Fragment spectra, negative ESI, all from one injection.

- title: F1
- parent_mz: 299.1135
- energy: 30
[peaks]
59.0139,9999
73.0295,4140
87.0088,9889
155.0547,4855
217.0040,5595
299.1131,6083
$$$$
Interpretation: Tentative composition C14H19O7-. Confidence 0.54. The spectrum may be mixed. Retention time: 643 s.
Peaks:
  59.0139 C2H3O2-
  73.0295 C3H5O2-
  87.0088 C3H3O3-
  299.1131 C14H19O7- precursor

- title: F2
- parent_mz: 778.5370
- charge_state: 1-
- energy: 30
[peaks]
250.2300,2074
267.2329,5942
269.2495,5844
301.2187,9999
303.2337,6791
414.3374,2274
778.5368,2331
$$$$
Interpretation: The ion is C44H77NO8P-. Confidence 0.99. Retention time: 643 s.
Peaks:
  267.2329 C17H31O2-
  269.2495 C17H33O2-
  303.2337 C20H31O2-
  414.3374 C27H44NO2-
  778.5368 C44H77NO8P- precursor

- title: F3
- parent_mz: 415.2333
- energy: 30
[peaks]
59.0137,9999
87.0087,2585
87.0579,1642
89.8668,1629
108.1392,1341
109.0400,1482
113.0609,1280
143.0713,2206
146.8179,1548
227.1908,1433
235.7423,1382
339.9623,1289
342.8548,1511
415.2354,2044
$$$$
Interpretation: The ion is C21H35O8-. This scan alone may not settle the call. Confidence 0.96. The spectrum may be mixed. Retention time: 643 s.
Peaks:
  59.0137 C2H3O2-
  87.0087 C3H3O3-
  113.0609 C6H9O2-
  143.0713 C7H11O3-
  415.2354 C21H35O8- precursor

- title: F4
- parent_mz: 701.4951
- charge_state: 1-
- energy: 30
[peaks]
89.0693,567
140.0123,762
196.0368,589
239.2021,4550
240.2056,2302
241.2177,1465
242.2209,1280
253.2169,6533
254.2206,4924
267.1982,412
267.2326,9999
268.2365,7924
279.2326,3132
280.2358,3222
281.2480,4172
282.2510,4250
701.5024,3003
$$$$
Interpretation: Tentative composition C38H71NO8P-. Retention time: 643 s.

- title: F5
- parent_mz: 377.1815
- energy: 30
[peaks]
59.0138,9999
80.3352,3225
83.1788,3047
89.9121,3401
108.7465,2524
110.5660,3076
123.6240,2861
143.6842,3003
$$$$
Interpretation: The ion is C17H29O9-. This scan alone may not settle the call. Much of the strong signal is not assigned to this ion. The spectrum may be mixed. Retention time: 643 s.

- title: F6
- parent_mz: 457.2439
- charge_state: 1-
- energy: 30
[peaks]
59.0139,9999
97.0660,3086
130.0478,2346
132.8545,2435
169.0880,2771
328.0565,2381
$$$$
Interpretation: Tentative composition C23H37O9-. This scan alone may not settle the call. Confidence 0.78. The spectrum may be mixed. Retention time: 643 s.
Peaks:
  59.0139 C2H3O2-
  97.0660 C6H9O-
  169.0880 C9H13O3-

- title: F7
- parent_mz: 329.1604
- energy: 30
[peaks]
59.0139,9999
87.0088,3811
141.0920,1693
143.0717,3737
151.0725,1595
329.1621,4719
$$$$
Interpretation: Tentative composition C16H25O7-. This scan alone may not settle the call. Confidence 0.88. The spectrum may be mixed. Retention time: 642 s.
Peaks:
  59.0139 C2H3O2-
  87.0088 C3H3O3-
  141.0920 C8H13O2-
  143.0717 C7H11O3-
  329.1621 C16H25O7- precursor

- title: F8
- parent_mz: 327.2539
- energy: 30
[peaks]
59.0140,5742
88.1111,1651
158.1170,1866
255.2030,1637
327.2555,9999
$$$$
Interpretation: Tentative composition C19H35O4-. Confidence 0.90. The spectrum may be mixed. Retention time: 643 s.
Peaks:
  59.0140 C2H3O2-
  327.2555 C19H35O4- precursor

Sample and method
Species: Caenorhabditis elegans
Instrument: Thermo Orbitrap ID-X Tribrid
Study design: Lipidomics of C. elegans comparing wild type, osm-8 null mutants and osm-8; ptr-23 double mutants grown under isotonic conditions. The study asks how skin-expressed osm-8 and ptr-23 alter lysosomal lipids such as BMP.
Material: whole worms (day 1 adults)
Time: day 1 adult
Method: negative mode lipidomics, C18
Genotype: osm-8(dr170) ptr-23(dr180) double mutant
Medium: NGM plates with OP50, 51 mM NaCl
Dataset: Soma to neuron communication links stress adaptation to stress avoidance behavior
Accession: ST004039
